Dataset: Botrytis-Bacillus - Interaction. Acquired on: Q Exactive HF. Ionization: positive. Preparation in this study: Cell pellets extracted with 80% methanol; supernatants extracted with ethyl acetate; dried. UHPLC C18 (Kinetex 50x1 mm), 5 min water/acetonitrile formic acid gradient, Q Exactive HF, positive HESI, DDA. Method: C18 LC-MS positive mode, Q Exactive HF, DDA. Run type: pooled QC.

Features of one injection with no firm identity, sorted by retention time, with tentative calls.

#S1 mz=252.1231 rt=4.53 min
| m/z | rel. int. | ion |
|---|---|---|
| 103.894 | 40 |  |
| 106.946 | 37 |  |
| 178.049 | 39 |  |
| 196.061 | 999 | C9H10NO4+ (C4H8 lost) |
| 210.076 | 41 | C10H12NO4+ (C3H6 lost) |
| 224.069 | 59 |  |
| 224.092 | 692 | C11H14NO4+ (C2H4 lost) |
| 252.123 | 469 | C13H18NO4+ precursor |
Assignment: Likely CCOC(=O)c1cc(C(=O)OCC)c(C)nc1C (C13H17NO4, [M+H]+). Likely class: Pyridines and derivatives. Estimated probability 0.73.
Ranked candidates for C13H17NO4 [M+H]+: CCOC(=O)c1cc(C(=O)OCC)c(C)nc1C (0.73); diethyl 2-ethylpyridine-3,5-dicarboxylate, CCOC(=O)c1cnc(CC)c(C(=O)OCC)c1 (0.08); other (0.19)

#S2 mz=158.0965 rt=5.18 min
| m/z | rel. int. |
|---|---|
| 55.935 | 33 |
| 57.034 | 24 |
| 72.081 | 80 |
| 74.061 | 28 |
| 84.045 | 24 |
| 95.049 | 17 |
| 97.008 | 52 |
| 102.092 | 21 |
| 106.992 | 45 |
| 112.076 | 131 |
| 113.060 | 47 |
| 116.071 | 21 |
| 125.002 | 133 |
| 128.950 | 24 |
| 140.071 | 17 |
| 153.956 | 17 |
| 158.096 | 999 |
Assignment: Tentative composition C11H12N+. Possibly formed in the source.

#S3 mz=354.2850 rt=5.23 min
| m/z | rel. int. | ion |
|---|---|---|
| 53.030 | 32 |  |
| 55.055 | 39 |  |
| 57.071 | 54 | C4H9+ |
| 59.050 | 323 | C3H7O+ |
| 61.011 | 118 |  |
| 75.027 | 60 |  |
| 79.022 | 140 |  |
| 87.044 | 165 | C4H7O2+ |
| 93.037 | 117 |  |
| 95.016 | 177 |  |
| 97.007 | 39 |  |
| 101.096 | 68 | C6H13O+ |
| 103.076 | 999 | C5H11O2+ |
| 117.073 | 89 |  |
| 131.089 | 105 |  |
| 223.004 | 101 |  |
Assignment: Tentative composition C17H40NO6+. The call may need more than this one scan. Estimated probability 0.62.
Ranked candidates for C17H36O6 [M+NH4]+: CCOCC(C)OCC(C)OCC(C)OCC(C)OCC(C)O (0.10); CCOC(C)COC(C)COC(C)COC(C)COC(C)CO (0.08); other (0.82)

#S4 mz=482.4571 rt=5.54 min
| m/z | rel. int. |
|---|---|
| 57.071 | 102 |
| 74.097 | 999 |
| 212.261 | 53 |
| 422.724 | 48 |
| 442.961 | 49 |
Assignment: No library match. Tentative formulas, best first: C30H60NO3+, score 0.71. If right, neutral C30H59NO3, [M+H]+. Assuming C30H60NO3+: fragment formulas: 74.097 C4H12N+, 57.071 C4H9+.

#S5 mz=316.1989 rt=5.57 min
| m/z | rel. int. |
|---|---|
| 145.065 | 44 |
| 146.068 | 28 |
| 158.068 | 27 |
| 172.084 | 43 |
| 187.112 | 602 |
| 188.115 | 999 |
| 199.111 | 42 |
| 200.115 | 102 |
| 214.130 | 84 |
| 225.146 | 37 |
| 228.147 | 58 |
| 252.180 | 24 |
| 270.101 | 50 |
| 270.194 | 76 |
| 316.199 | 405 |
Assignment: Composition C20H27O3+; not identified further. What was isolated is the M+1 isotope of that ion.

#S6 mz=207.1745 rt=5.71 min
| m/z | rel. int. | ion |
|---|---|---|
| 69.070 | 50 | C5H9+ |
| 81.070 | 66 | C6H9+ |
| 83.050 | 61 | C5H7O+ |
| 83.061 | 37 |  |
| 95.086 | 84 | C7H11+ |
| 107.086 | 40 | C8H11+ |
| 109.101 | 142 | C8H13+ (C6H10O lost) |
| 111.080 | 48 | C7H11O+ (C7H12 lost) |
| 115.964 | 251 |  |
| 119.086 | 99 | C9H11+ (C5H12O lost) |
| 123.081 | 48 | C8H11O+ (C6H12 lost) |
| 133.101 | 67 | C10H13+ (C4H10O lost) |
| 133.974 | 125 |  |
| 137.096 | 162 | C9H13O+ (C5H10 lost) |
| 149.132 | 39 | C11H17+ (C3H6O lost) |
| 165.113 | 91 |  |
| 189.164 | 110 | C14H21+ (H2O lost) |
| 207.174 | 999 | C14H23O+ precursor |
Assignment: Likely formula C14H22O ([M+H]+, ion C14H23O+). Estimated probability 0.84.

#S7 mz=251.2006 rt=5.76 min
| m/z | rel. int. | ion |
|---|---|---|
| 57.071 | 158 | C4H9+ |
| 69.070 | 154 | C5H9+ |
| 81.070 | 191 | C6H9+ |
| 83.086 | 101 | C6H11+ |
| 95.086 | 334 | C7H11+ |
| 107.086 | 106 | C8H11+ |
| 109.101 | 205 | C8H13+ |
| 120.057 | 284 | C8H8O+• |
| 121.101 | 177 | C9H13+ |
| 135.117 | 122 | C10H15+ |
| 152.047 | 999 |  |
| 163.075 | 165 |  |
| 189.163 | 101 |  |
| 191.179 | 970 | C14H23+ (C2H4O2 lost) |
| 215.179 | 163 | C16H23+ (2 H2O lost) |
| 224.960 | 141 |  |
| 233.190 | 164 | C16H25O+ (H2O lost) |
| 251.200 | 182 | C16H27O2+ precursor |
Assignment: Likely formula C16H26O2 ([M+H]+, ion C16H27O2+). Estimated probability 0.78.
Ranked candidates for C16H26O2 [M+H]+: Sclareolide, CC1(C)CCCC2(C)C1CCC1(C)OC(=O)CC12 (0.25); CC1CCC2C(C)(C)CCCC23CC(=O)OC13C (0.07); CC1CCC2=C(CCCC2(C)C)C1(C)CC(=O)O (0.04); CC1(C)CCCC2(C)C3CCC(=O)OC3CCC12 (0.03); other (0.61)

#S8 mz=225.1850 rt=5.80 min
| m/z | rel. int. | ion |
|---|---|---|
| 55.055 | 97 | C4H7+ |
| 57.071 | 170 | C4H9+ |
| 67.055 | 108 | C5H7+ |
| 69.071 | 268 | C5H9+ |
| 81.070 | 199 | C6H9+ |
| 95.086 | 260 | C7H11+ |
| 97.101 | 122 | C7H13+ |
| 105.034 | 999 |  |
| 109.065 | 105 | C7H9O+ |
| 109.102 | 294 | C8H13+ |
| 113.060 | 160 | C6H9O2+ |
| 123.117 | 198 | C9H15+ |
| 127.076 | 121 | C7H11O2+ (C7H14 lost) |
| 137.096 | 145 | C9H13O+ (C5H12O lost) |
| 147.044 | 162 |  |
| 155.107 | 130 | C9H15O2+ (C5H10 lost) |
| 179.179 | 94 | C13H23+ (CH2O2 lost) |
| 225.185 | 169 | C14H25O2+ precursor |
Assignment: Likely formula C14H24O2 ([M+H]+, ion C14H25O2+). Estimated probability 0.77.

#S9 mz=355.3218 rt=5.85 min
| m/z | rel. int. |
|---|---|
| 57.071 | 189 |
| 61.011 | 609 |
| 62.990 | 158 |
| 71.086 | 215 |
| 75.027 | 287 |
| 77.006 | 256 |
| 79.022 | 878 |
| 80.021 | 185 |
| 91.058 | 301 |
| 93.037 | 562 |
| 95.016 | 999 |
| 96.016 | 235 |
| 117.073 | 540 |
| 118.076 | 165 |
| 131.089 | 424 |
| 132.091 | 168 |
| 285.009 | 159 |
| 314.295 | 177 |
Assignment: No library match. Formula: undetermined. By mass alone: 71.086 C5H11+.

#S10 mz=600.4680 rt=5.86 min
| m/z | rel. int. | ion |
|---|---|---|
| 63.045 | 38 |  |
| 79.930 | 43 |  |
| 85.102 | 41 | C6H13+ |
| 87.045 | 64 | C4H7O2+ |
| 89.060 | 999 | C4H9O2+ |
| 131.028 | 38 |  |
| 133.086 | 519 | C6H13O3+ |
| 155.906 | 40 |  |
| 177.112 | 120 | C8H17O4+ |
| 216.775 | 37 |  |
| 217.831 | 410 |  |
| 303.325 | 67 |  |
| 456.411 | 44 |  |
Assignment: [M+NH4]+ of C30H62O10; probably Polidocanol, CCCCCCCCCCCCOCCOCCOCCOCCOCCOCCOCCOCCOCCO or a near isomer. Likely class: Organooxygen compounds. Estimated probability 0.84.
Ranked candidates for C30H62O10 [M+NH4]+: Polidocanol, CCCCCCCCCCCCOCCOCCOCCOCCOCCOCCOCCOCCOCCO (0.84); other (0.16)

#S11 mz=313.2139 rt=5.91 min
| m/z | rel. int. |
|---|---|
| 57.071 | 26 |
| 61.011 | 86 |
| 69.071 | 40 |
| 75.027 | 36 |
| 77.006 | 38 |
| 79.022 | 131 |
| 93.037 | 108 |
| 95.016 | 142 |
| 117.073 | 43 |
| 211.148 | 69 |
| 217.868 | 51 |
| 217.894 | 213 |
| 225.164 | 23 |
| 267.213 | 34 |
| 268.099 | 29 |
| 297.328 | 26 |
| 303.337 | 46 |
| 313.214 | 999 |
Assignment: Composition C16H34KO3+; not identified further. This ion alone may not settle the call.

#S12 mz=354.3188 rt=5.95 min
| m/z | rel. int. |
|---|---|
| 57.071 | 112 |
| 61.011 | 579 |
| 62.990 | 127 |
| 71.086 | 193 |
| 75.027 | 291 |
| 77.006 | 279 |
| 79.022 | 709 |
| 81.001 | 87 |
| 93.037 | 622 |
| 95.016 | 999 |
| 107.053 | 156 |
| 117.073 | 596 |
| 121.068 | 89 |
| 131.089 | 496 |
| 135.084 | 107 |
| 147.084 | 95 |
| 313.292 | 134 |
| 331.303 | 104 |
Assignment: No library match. Formula: undetermined.

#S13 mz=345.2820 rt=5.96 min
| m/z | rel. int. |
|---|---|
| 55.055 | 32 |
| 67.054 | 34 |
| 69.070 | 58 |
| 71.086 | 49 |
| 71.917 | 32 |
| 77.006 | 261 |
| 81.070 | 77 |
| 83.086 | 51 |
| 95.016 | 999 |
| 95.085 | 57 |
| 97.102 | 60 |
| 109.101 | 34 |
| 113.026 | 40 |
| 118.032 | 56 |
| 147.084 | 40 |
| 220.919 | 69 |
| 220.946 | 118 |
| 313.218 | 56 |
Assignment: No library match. Tentative formulas, best first: C20H41O2S+, score 0.85. If right, neutral C20H40O2S, [M+H]+. Assuming C20H41O2S+: peaks explained: 147.084 C7H15OS+, 97.102 C7H13+, 95.085 C7H11+, 95.016 C2H7O2S+, 83.086 C6H11+, 81.070 C6H9+, 77.006 C2H5OS+, 71.086 C5H11+, 69.070 C5H9+.

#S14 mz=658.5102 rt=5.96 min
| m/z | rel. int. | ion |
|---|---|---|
| 66.053 | 53 |  |
| 87.045 | 81 | C4H7O2+ |
| 89.060 | 999 | C4H9O2+ |
| 99.976 | 61 |  |
| 133.086 | 480 | C6H13O3+ |
| 177.112 | 92 | C8H17O4+ |
| 199.817 | 56 |  |
| 658.508 | 65 | C33H72NO11+ precursor |
Assignment: Likely formula C33H68O11 ([M+NH4]+, ion C33H72NO11+). Likely class: Organooxygen compounds. Estimated probability 0.78.
Ranked candidates for C33H68O11 [M+NH4]+: C13-Alcohol-10-ethoxylate, CCCCCCCCCCCCCOCCOCCOCCOCCOCCOCCOCCOCCOCCOCCO (0.23); CCCCCCCCCCCC(C)OCCOCCOCCOCCOCCOCCOCCOCCOCCOCCO (0.20); CC(C)CCCCCCCCCCOCCOCCOCCOCCOCCOCCOCCOCCOCCOCCO (0.05); other (0.52)

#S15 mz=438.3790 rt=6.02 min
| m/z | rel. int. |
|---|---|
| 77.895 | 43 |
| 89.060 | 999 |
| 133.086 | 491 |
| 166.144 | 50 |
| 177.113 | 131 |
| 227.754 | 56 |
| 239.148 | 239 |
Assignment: Likely formula C23H48O6 ([M+NH4]+, ion C23H52NO6+). Likely class: Organooxygen compounds. Estimated probability 0.88.
Ranked candidates for C23H48O6 [M+NH4]+: 2-[2-[2-[2-(2-tridecoxyethoxy)ethoxy]ethoxy]ethoxy]ethanol, CCCCCCCCCCCCCOCCOCCOCCOCCOCCO (0.13); CCCCCCCCCCCC(C)OCCOCCOCCOCCOCCO (in silico) (0.08); CCCCCCCC(CCCCC)OCCOCCOCCOCCOCCO (0.03); other (0.76)
